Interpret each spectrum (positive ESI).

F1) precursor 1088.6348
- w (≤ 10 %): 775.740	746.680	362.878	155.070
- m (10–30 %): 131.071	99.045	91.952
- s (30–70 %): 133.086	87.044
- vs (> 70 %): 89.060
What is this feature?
Small ions: 89.060 C4H9O2+, 87.044 C4H7O2+. Retention 73 s. Collision energy 27.5.

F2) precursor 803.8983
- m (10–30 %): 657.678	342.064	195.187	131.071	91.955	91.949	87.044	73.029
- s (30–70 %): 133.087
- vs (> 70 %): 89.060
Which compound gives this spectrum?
Small ions: 89.060 C4H9O2+, 87.044 C4H7O2+, 73.029 C3H5O2+. Retention 90 s. Collision energy 27.5.

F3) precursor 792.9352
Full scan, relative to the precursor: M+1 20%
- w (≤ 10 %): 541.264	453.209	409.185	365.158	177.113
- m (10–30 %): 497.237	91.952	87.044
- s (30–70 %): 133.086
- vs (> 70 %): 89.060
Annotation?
Reads as multiply charged ion. This ion alone may not settle the call. (p = 0.90). Retention 87 s. Collision energy 27.5.

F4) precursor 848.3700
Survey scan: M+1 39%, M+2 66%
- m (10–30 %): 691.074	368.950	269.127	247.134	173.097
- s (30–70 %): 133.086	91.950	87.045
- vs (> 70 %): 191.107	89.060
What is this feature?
Small ions: 89.060 C4H9O2+, 87.045 C4H7O2+. Retention 114 s. Collision energy 27.5.

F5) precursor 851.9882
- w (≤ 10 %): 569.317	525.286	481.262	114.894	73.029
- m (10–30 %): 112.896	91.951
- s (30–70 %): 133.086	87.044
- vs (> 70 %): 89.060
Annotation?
Small ions: 89.060 C4H9O2+, 87.044 C4H7O2+, 73.029 C3H5O2+. Retention 77 s. Collision energy 27.5.

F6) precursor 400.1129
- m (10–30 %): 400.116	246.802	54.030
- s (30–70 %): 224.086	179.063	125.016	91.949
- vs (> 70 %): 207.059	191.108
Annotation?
Tentative formulas, best first: C22H23ClNO2S+, score 0.65. The first would be C22H22ClNO2S as [M+H]+. Assuming C22H23ClNO2S+: fragments: 207.059 C12H12ClO+, 191.108 C12H15O2+, 179.063 C11H12Cl+, 125.016 C7H6Cl+. The spectrum may be mixed. Retention 95 s. Collision energy 27.5.

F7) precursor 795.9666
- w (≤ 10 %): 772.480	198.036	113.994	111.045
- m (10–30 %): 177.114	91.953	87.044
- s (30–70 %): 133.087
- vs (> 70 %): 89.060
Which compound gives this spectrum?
Small ions: 89.060 C4H9O2+, 87.044 C4H7O2+. The spectrum may be mixed. Retention 90 s. Collision energy 27.5.

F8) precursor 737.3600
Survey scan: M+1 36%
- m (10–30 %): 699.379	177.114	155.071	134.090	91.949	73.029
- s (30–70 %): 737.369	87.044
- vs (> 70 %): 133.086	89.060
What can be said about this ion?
Reads as multiply charged ion. This ion alone may not settle the call. (p = 0.90). Retention 81 s. Collision energy 27.5.

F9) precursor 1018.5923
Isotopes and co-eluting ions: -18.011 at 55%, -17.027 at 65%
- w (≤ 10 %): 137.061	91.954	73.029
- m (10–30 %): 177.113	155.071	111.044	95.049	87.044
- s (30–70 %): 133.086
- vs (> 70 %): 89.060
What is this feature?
Small ions: 89.060 C4H9O2+, 87.044 C4H7O2+, 73.029 C3H5O2+. Retention 73 s. Collision energy 27.5.

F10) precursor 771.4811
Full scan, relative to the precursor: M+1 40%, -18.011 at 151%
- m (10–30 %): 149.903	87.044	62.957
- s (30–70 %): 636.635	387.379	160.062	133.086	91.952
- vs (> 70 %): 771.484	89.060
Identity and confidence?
Small ions: 89.060 C4H9O2+, 87.044 C4H7O2+. Retention 101 s. Collision energy 27.5.

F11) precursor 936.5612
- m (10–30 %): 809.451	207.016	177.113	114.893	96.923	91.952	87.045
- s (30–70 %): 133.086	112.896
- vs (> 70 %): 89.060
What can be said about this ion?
Small ions: 89.060 C4H9O2+, 87.045 C4H7O2+. The spectrum may be mixed. Retention 77 s. Collision energy 27.5.

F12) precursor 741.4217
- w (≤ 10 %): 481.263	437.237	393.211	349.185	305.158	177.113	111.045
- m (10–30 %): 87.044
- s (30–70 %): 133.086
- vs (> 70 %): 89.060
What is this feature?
Small ions: 89.060 C4H9O2+, 87.044 C4H7O2+. Retention 81 s. Collision energy 27.5.

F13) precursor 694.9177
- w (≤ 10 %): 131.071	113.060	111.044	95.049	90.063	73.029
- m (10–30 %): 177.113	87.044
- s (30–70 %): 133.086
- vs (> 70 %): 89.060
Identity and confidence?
Small ions: 89.060 C4H9O2+, 87.044 C4H7O2+, 73.029 C3H5O2+. Retention 79 s. Collision energy 27.5.

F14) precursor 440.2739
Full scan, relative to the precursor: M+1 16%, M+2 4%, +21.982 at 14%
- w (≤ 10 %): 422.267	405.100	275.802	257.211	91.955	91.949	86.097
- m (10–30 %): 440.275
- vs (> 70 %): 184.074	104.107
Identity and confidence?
Composition C20H43NO7P+; not identified further. Likely class: Glycerophospholipids. (p = 1.00). Retention 111 s. Collision energy 27.5.
Annotated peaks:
- m/z 86.097 C5H12N+
- m/z 104.107 C5H14NO+
- m/z 184.074 C5H15NO4P+
- m/z 257.211 C15H29O3+
- m/z 422.267 C20H41NO6P+ loss of H2O
- m/z 440.275 C20H43NO7P+ (precursor)

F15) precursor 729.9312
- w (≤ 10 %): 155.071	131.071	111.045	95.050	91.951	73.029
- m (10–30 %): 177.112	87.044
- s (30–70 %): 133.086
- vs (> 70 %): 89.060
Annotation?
Small ions: 89.060 C4H9O2+, 87.044 C4H7O2+, 73.029 C3H5O2+. The spectrum may be mixed. Retention 90 s. Collision energy 27.5.

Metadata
Organism or sample type: Mus musculus
Instrument: Thermo Q Exactive Orbitrap
Material: blood plasma
Medium: high-fat diet
Treatment: dimethyl fumarate
Sample: diet: HFD; sample source: Plasma; chromatography: Reversed phase; Thermo Acclaim C30 (150 x 2.1mm,3um)
Dataset: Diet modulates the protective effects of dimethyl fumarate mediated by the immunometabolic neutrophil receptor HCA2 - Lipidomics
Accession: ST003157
